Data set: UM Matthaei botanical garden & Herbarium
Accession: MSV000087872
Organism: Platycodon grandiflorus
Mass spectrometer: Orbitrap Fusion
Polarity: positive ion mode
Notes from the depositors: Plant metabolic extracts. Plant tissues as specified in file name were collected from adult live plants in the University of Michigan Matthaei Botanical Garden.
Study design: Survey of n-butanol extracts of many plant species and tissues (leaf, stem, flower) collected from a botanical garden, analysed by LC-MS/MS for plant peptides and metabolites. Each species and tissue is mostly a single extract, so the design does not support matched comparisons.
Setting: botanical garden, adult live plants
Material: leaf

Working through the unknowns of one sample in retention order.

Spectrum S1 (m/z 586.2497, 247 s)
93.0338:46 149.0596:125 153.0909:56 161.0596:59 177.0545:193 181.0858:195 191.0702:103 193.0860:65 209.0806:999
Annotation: Tentatively Citrusin B, COc1cc(C(O)C(CO)Oc2c(OC)cc(C=CCO)cc2OC)ccc1OC1OC(CO)C(O)C(O)C1O or a related isomer (C27H36O13, [M+NH4]+). (p = 0.52).
Candidates for C27H36O13 [M+NH4]+, with the chance of each: Citrusin B, COc1cc(C(O)C(CO)Oc2c(OC)cc(C=CCO)cc2OC)ccc1OC1OC(CO)C(O)C(O)C1O: 30%; Guaiacylglycerol beta-sinapyl ether 7-O-glucoside, COc1cc(C(OC2OC(CO)C(O)C(O)C2O)C(CO)Oc2c(OC)cc(C=CCO)cc2OC)ccc1O: 11%; COc1cc(C(O)C(CO)Oc2c(OC)cc(C=CCOC3OC(CO)C(O)C(O)C3O)cc2OC)ccc1O: 3%; not listed: 56%
Peaks: 209.0806: C11H13O4+; 193.0860: C11H13O3+; 191.0702: C11H11O3+; 181.0858: C10H13O3+; 177.0545: C10H9O3+; 161.0596: C10H9O2+; 153.0909: C9H13O2+; 149.0596: C9H9O2+; 93.0338: C6H5O+

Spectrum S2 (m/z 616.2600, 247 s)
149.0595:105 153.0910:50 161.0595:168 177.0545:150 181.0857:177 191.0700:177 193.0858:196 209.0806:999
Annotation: Tentatively COc1cc(C=CCO)cc(OC)c1OC(CO)C(O)c1cc(OC)c(OC2OC(CO)C(O)C(O)C2O)c(OC)c1 or a related isomer (C28H38O14, [M+NH4]+). Likely class: Lignan glycosides. (p = 0.52).
Candidates for C28H38O14 [M+NH4]+, with the chance of each: COc1cc(C=CCO)cc(OC)c1OC(CO)C(O)c1cc(OC)c(OC2OC(CO)C(O)C(O)C2O)c(OC)c1: 11%; COc1cc(C(O)C(COC2OC(CO)C(O)C(O)C2O)Oc2c(OC)cc(C=CCO)cc2OC)cc(OC)c1O: 9%; COc1cc(C(O)C(CO)Oc2c(OC)cc(C=CCOC3OC(CO)C(O)C(O)C3O)cc2OC)cc(OC)c1O: 4%; COc1cc(C(O)C(COC2C(O)OC(CO)C(O)C2O)Oc2c(OC)cc(C=CCO)cc2OC)cc(OC)c1O: 3%; not listed: 73%
Peaks: 209.0806: C11H13O4+; 193.0858: C11H13O3+; 191.0700: C11H11O3+; 181.0857: C10H13O3+; 177.0545: C10H9O3+; 161.0595: C10H9O2+; 153.0910: C9H13O2+; 149.0595: C9H9O2+

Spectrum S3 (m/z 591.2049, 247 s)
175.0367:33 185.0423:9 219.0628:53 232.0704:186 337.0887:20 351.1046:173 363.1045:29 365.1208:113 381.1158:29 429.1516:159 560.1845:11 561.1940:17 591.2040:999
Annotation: Tentatively Citrusin B, COc1cc(C(O)C(CO)Oc2c(OC)cc(C=CCO)cc2OC)ccc1OC1OC(CO)C(O)C(O)C1O or a related isomer (C27H36O13, [M+Na]+). Likely class: Lignan glycosides. (p = 0.61).
Candidates for C27H36O13 [M+Na]+, with the chance of each: Citrusin B, COc1cc(C(O)C(CO)Oc2c(OC)cc(C=CCO)cc2OC)ccc1OC1OC(CO)C(O)C(O)C1O: 61%; not listed: 39%
Peaks: 591.2040: C27H36NaO13+ (precursor); 561.1940: C26H34NaO12+ (loss of CH2O); 429.1516: C21H26NaO8+; 381.1158: C16H22NaO9+; 365.1208: C16H22NaO8+; 363.1045: C16H20NaO8+; 351.1046: C15H20NaO8+; 337.0887: C14H18NaO8+; 232.0704: C11H13NaO4+•; 219.0628: C10H12NaO4+; 185.0423: C6H10NaO5+; 175.0367: C8H8NaO3+

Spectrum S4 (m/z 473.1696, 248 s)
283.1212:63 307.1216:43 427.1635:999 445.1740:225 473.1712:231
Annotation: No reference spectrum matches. Formula candidates: C19H29N4O8S+ 0.09. Neutral losses: CO to 445.1740, CH2O2 to 427.1635.

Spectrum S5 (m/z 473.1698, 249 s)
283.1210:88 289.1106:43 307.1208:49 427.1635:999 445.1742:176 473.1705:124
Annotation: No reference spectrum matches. Formula candidates: C19H29N4O8S+ 0.10. Neutral losses: CO to 445.1742, CH2O2 to 427.1635.

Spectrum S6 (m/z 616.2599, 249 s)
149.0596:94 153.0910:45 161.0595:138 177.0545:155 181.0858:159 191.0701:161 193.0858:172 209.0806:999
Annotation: Tentatively COc1cc(C=CCO)cc(OC)c1OC(CO)C(O)c1cc(OC)c(OC2OC(CO)C(O)C(O)C2O)c(OC)c1 or a related isomer (C28H38O14, [M+NH4]+). Likely class: Lignan glycosides. (p = 0.52).
Candidates for C28H38O14 [M+NH4]+, with the chance of each: COc1cc(C=CCO)cc(OC)c1OC(CO)C(O)c1cc(OC)c(OC2OC(CO)C(O)C(O)C2O)c(OC)c1: 11%; COc1cc(C(O)C(COC2OC(CO)C(O)C(O)C2O)Oc2c(OC)cc(C=CCO)cc2OC)cc(OC)c1O: 9%; COc1cc(C(O)C(CO)Oc2c(OC)cc(C=CCOC3OC(CO)C(O)C(O)C3O)cc2OC)cc(OC)c1O: 4%; COc1cc(C(O)C(COC2C(O)OC(CO)C(O)C2O)Oc2c(OC)cc(C=CCO)cc2OC)cc(OC)c1O: 3%; not listed: 73%
Peaks: 209.0806: C11H13O4+; 193.0858: C11H13O3+; 191.0701: C11H11O3+; 181.0858: C10H13O3+; 177.0545: C10H9O3+; 161.0595: C10H9O2+; 153.0910: C9H13O2+; 149.0596: C9H9O2+

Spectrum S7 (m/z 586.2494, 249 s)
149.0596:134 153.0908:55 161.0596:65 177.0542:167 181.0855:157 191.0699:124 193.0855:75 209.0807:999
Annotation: Tentatively Citrusin B, COc1cc(C(O)C(CO)Oc2c(OC)cc(C=CCO)cc2OC)ccc1OC1OC(CO)C(O)C(O)C1O or a related isomer (C27H36O13, [M+NH4]+). (p = 0.52).
Candidates for C27H36O13 [M+NH4]+, with the chance of each: Citrusin B, COc1cc(C(O)C(CO)Oc2c(OC)cc(C=CCO)cc2OC)ccc1OC1OC(CO)C(O)C(O)C1O: 30%; Guaiacylglycerol beta-sinapyl ether 7-O-glucoside, COc1cc(C(OC2OC(CO)C(O)C(O)C2O)C(CO)Oc2c(OC)cc(C=CCO)cc2OC)ccc1O: 11%; COc1cc(C(O)C(CO)Oc2c(OC)cc(C=CCOC3OC(CO)C(O)C(O)C3O)cc2OC)ccc1O: 3%; not listed: 56%
Peaks: 209.0807: C11H13O4+; 193.0855: C11H13O3+; 191.0699: C11H11O3+; 181.0855: C10H13O3+; 177.0542: C10H9O3+; 161.0596: C10H9O2+; 153.0908: C9H13O2+; 149.0596: C9H9O2+

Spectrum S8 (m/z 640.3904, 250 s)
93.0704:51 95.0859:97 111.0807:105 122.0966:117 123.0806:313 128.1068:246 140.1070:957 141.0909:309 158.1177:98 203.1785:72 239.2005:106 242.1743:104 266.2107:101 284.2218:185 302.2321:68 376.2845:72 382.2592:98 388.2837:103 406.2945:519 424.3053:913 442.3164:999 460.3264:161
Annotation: C30H58NO13+; most likely C30H57NO13 as [M+H]+. No structure assigned. (p = 0.79).
Peaks: 460.3264: C24H46NO7+; 442.3164: C24H44NO6+; 302.2321: C16H32NO4+; 284.2218: C16H30NO3+; 266.2107: C16H28NO2+; 242.1743: C13H24NO3+; 239.2005: C15H27O2+; 203.1785: C15H23+; 158.1177: C8H16NO2+; 141.0909: C8H13O2+; 140.1070: C8H14NO+; 128.1068: C7H14NO+; 123.0806: C8H11O+; 122.0966: C8H12N+; 111.0807: C7H11O+; 95.0859: C7H11+; 93.0704: C7H9+

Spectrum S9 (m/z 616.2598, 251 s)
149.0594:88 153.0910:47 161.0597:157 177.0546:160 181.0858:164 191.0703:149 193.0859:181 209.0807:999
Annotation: Tentatively COc1cc(C=CCO)cc(OC)c1OC(CO)C(O)c1cc(OC)c(OC2OC(CO)C(O)C(O)C2O)c(OC)c1 or a related isomer (C28H38O14, [M+NH4]+). Likely class: Lignan glycosides. (p = 0.52).
Candidates for C28H38O14 [M+NH4]+, with the chance of each: COc1cc(C=CCO)cc(OC)c1OC(CO)C(O)c1cc(OC)c(OC2OC(CO)C(O)C(O)C2O)c(OC)c1: 11%; COc1cc(C(O)C(COC2OC(CO)C(O)C(O)C2O)Oc2c(OC)cc(C=CCO)cc2OC)cc(OC)c1O: 9%; COc1cc(C(O)C(CO)Oc2c(OC)cc(C=CCOC3OC(CO)C(O)C(O)C3O)cc2OC)cc(OC)c1O: 4%; COc1cc(C(O)C(COC2C(O)OC(CO)C(O)C2O)Oc2c(OC)cc(C=CCO)cc2OC)cc(OC)c1O: 3%; not listed: 73%
Peaks: 209.0807: C11H13O4+; 193.0859: C11H13O3+; 191.0703: C11H11O3+; 181.0858: C10H13O3+; 177.0546: C10H9O3+; 161.0597: C10H9O2+; 153.0910: C9H13O2+; 149.0594: C9H9O2+

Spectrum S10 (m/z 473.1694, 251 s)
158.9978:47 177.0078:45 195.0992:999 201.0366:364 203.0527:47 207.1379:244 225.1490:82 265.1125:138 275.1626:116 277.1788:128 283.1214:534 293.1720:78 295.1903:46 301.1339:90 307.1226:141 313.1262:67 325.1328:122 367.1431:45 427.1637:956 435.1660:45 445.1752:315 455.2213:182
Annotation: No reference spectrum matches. No formula scored well. Neutral losses: CO to 445.1752, CH2O2 to 427.1637.

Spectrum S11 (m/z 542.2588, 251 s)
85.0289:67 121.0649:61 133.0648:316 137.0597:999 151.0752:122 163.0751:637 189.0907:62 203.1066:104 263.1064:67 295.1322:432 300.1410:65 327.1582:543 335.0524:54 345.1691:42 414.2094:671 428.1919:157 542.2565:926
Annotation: Tentatively Secoisolariciresinol monoglucoside, COc1cc(CC(CO)C(COC2OC(CO)C(O)C(O)C2O)Cc2ccc(O)c(OC)c2)ccc1O or a related isomer (C26H36O11, [M+NH4]+). Likely class: Lignan glycosides. (p = 0.52).
Candidates for C26H36O11 [M+NH4]+, with the chance of each: Secoisolariciresinol monoglucoside, COc1cc(CC(CO)C(COC2OC(CO)C(O)C(O)C2O)Cc2ccc(O)c(OC)c2)ccc1O: 41%; COc1cc(CC(CO)C(CO)Cc2ccc(OC3OC(CO)C(O)C(O)C3O)c(OC)c2)ccc1O: 11%; not listed: 48%
Peaks: 542.2565: C26H40NO11+ (precursor); 428.1919: C20H30NO9+; 345.1691: C20H25O5+; 295.1322: C19H19O3+; 263.1064: C18H15O2+; 203.1066: C13H15O2+; 189.0907: C12H13O2+; 163.0751: C10H11O2+; 151.0752: C9H11O2+; 137.0597: C8H9O2+; 133.0648: C9H9O+; 121.0649: C8H9O+; 85.0289: C4H5O2+

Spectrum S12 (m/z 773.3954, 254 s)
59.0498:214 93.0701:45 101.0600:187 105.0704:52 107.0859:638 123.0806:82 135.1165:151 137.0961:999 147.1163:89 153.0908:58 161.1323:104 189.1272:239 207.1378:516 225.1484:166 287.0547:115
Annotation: Best ion formula, uncertain: C38H61O16+. (p = 0.51).
Peaks: 287.0547: C15H11O6+; 225.1484: C13H21O3+; 207.1378: C13H19O2+; 189.1272: C13H17O+; 161.1323: C12H17+; 153.0908: C9H13O2+; 147.1163: C11H15+; 137.0961: C9H13O+; 135.1165: C10H15+; 123.0806: C8H11O+; 107.0859: C8H11+; 105.0704: C8H9+; 101.0600: C5H9O2+; 93.0701: C7H9+; 59.0498: C3H7O+

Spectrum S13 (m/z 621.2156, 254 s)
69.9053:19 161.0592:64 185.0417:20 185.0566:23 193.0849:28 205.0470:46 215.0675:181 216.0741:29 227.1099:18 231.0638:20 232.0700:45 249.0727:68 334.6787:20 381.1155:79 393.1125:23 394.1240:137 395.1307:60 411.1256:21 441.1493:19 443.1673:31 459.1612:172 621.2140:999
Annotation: Tentatively COc1cc(C(O)C(CO)Oc2c(OC)cc(C=CCOC3OC(CO)C(O)C(O)C3O)cc2OC)cc(OC)c1O or a related isomer (C28H38O14, [M+Na]+). (p = 0.51).
Peaks: 621.2140: C28H38NaO14+ (precursor); 459.1612: C22H28NaO9+; 443.1673: C22H28NaO8+; 411.1256: C17H24NaO10+; 395.1307: C17H24NaO9+; 381.1155: C16H22NaO9+; 249.0727: C11H14NaO5+; 232.0700: C11H13NaO4+•; 231.0638: C11H12NaO4+; 215.0675: C11H12NaO3+; 205.0470: C9H10NaO4+; 193.0849: C11H13O3+; 185.0566: C10H10NaO2+; 185.0417: C6H10NaO5+; 161.0592: C10H9O2+

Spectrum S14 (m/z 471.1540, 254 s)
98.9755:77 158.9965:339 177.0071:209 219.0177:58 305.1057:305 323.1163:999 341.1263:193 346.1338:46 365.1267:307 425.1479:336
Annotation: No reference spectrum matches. Formula candidates: C19H27N4O8S+ 0.09. Neutral losses: CH2O2 to 425.1479.

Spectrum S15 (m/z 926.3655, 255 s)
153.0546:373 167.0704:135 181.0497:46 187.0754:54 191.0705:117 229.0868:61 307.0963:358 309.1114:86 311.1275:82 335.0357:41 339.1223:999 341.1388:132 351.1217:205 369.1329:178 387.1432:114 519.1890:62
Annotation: Best ion formula, uncertain: C43H60NO21+. (p = 0.70).
Peaks: 387.1432: C21H23O7+; 369.1329: C21H21O6+; 351.1217: C21H19O5+; 341.1388: C20H21O5+; 339.1223: C20H19O5+; 311.1275: C19H19O4+; 309.1114: C19H17O4+; 307.0963: C19H15O4+; 229.0868: C14H13O3+; 191.0705: C11H11O3+; 187.0754: C12H11O2+; 181.0497: C9H9O4+; 167.0704: C9H11O3+; 153.0546: C8H9O3+

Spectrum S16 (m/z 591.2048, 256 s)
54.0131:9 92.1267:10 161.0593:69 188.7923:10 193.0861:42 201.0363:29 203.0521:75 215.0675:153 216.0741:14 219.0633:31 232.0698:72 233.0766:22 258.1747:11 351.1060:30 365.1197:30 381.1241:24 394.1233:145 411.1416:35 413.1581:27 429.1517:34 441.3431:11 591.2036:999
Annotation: Tentatively COc1cc(C(O)C(CO)Oc2c(OC)cc(C=CCOC3OC(CO)C(O)C(O)C3O)cc2OC)ccc1O or a related isomer (C27H36O13, [M+Na]+). (p = 0.52).
Candidates for C27H36O13 [M+Na]+, with the chance of each: COc1cc(C(O)C(CO)Oc2c(OC)cc(C=CCOC3OC(CO)C(O)C(O)C3O)cc2OC)ccc1O: 32%; not listed: 68%
Peaks: 591.2036: C27H36NaO13+ (precursor); 429.1517: C21H26NaO8+; 411.1416: C21H24NaO7+; 394.1233: C17H23NaO9+•; 365.1197: C16H22NaO8+; 232.0698: C11H13NaO4+•; 219.0633: C10H12NaO4+; 215.0675: C11H12NaO3+; 203.0521: C6H12NaO6+; 201.0363: C6H10NaO6+; 193.0861: C11H13O3+; 161.0593: C10H9O2+

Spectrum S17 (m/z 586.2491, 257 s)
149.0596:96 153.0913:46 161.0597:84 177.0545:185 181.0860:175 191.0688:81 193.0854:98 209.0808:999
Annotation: Tentatively Citrusin B, COc1cc(C(O)C(CO)Oc2c(OC)cc(C=CCO)cc2OC)ccc1OC1OC(CO)C(O)C(O)C1O or a related isomer (C27H36O13, [M+NH4]+). (p = 0.52).
Candidates for C27H36O13 [M+NH4]+, with the chance of each: Citrusin B, COc1cc(C(O)C(CO)Oc2c(OC)cc(C=CCO)cc2OC)ccc1OC1OC(CO)C(O)C(O)C1O: 30%; Guaiacylglycerol beta-sinapyl ether 7-O-glucoside, COc1cc(C(OC2OC(CO)C(O)C(O)C2O)C(CO)Oc2c(OC)cc(C=CCO)cc2OC)ccc1O: 11%; COc1cc(C(O)C(CO)Oc2c(OC)cc(C=CCOC3OC(CO)C(O)C(O)C3O)cc2OC)ccc1O: 3%; not listed: 56%
Peaks: 209.0808: C11H13O4+; 193.0854: C11H13O3+; 181.0860: C10H13O3+; 177.0545: C10H9O3+; 161.0597: C10H9O2+; 153.0913: C9H13O2+; 149.0596: C9H9O2+

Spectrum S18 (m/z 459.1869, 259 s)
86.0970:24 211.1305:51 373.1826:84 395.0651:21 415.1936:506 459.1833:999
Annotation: C19H32NaO11+; most likely C19H32O11 as [M+Na]+. No structure assigned. (p = 0.86).
Peaks: 459.1833: C19H32NaO11+ (precursor); 415.1936: C18H32NaO9+ (loss of CO2); 373.1826: C16H30NaO8+ (loss of C3H2O3); 211.1305: C10H20NaO3+

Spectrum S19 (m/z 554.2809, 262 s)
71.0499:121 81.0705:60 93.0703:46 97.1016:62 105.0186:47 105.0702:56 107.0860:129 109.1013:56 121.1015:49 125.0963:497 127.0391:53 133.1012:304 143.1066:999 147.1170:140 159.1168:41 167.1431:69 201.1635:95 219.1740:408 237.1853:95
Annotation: C24H44NO13+; most likely C24H40O13 as [M+NH4]+. No structure assigned. (p = 0.79).
Peaks: 237.1853: C15H25O2+; 219.1740: C15H23O+; 201.1635: C15H21+; 167.1431: C11H19O+; 159.1168: C12H15+; 147.1170: C11H15+; 143.1066: C8H15O2+; 133.1012: C10H13+; 127.0391: C6H7O3+; 125.0963: C8H13O+; 121.1015: C9H13+; 109.1013: C8H13+; 107.0860: C8H11+; 105.0702: C8H9+; 105.0186: C3H5O4+; 97.1016: C7H13+; 93.0703: C7H9+; 81.0705: C6H9+; 71.0499: C4H7O+

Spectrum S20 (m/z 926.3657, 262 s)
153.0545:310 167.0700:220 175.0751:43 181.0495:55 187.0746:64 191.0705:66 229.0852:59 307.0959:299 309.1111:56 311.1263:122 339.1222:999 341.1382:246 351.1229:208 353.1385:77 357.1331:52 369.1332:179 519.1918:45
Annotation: Best ion formula, uncertain: C43H60NO21+. (p = 0.70).
Peaks: 519.1918: C19H35O16+; 369.1332: C21H21O6+; 357.1331: C20H21O6+; 353.1385: C21H21O5+; 351.1229: C21H19O5+; 341.1382: C20H21O5+; 339.1222: C20H19O5+; 311.1263: C19H19O4+; 309.1111: C19H17O4+; 307.0959: C19H15O4+; 229.0852: C14H13O3+; 191.0705: C11H11O3+; 187.0746: C12H11O2+; 181.0495: C9H9O4+; 175.0751: C11H11O2+; 167.0700: C9H11O3+; 153.0545: C8H9O3+

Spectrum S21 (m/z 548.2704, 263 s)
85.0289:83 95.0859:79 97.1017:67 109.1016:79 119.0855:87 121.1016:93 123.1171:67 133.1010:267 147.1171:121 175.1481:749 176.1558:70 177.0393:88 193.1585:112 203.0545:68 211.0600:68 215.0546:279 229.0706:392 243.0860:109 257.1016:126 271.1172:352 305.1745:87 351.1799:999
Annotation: C25H42NO12+; most likely C25H38O12 as [M+NH4]+. No structure assigned. (p = 0.90).
Peaks: 351.1799: C19H27O6+; 305.1745: C18H25O4+; 271.1172: C13H19O6+; 257.1016: C12H17O6+; 243.0860: C11H15O6+; 229.0706: C10H13O6+; 215.0546: C9H11O6+; 211.0600: C10H11O5+; 203.0545: C8H11O6+; 193.1585: C13H21O+; 177.0393: C6H9O6+; 175.1481: C13H19+; 147.1171: C11H15+; 133.1010: C10H13+; 123.1171: C9H15+; 121.1016: C9H13+; 119.0855: C9H11+; 109.1016: C8H13+; 97.1017: C7H13+; 95.0859: C7H11+; 85.0289: C4H5O2+

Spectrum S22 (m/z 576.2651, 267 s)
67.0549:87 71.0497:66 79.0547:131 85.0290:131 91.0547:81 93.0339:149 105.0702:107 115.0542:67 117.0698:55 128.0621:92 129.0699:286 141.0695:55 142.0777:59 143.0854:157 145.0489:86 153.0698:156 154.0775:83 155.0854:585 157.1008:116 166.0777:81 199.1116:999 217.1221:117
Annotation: Tentatively OCCCCC(C=CC#CC#CC=CCOC1OC(CO)C(O)C(O)C1O)OC1OC(CO)C(O)C(O)C1O or a related isomer (C26H38O13, [M+NH4]+). Likely class: Fatty Acyls. (p = 0.51).
Candidates for C26H38O13 [M+NH4]+, with the chance of each: OCC=CC#CC#CC=CC(CCCCO)OC1OC(CO)C(O)C(O)C1OC1OC(CO)C(O)C(O)C1O: 10%; CC=CC#CC#CC(O)C(C=CCCCO)OC1OC(COC2OC(CO)C(O)C(O)C2O)C(O)C(O)C1O: 7%; OCCCCC(C=CC#CC#CC=CCOC1OC(CO)C(O)C(O)C1O)OC1OC(CO)C(O)C(O)C1O: 4%; not listed: 79%
Peaks: 217.1221: C14H17O2+; 199.1116: C14H15O+; 157.1008: C12H13+; 155.0854: C12H11+; 153.0698: C12H9+; 145.0489: C6H9O4+; 143.0854: C11H11+; 141.0695: C11H9+; 129.0699: C10H9+; 117.0698: C9H9+; 115.0542: C9H7+; 105.0702: C8H9+; 93.0339: C6H5O+; 91.0547: C7H7+; 85.0290: C4H5O2+; 79.0547: C6H7+; 71.0497: C4H7O+; 67.0549: C5H7+
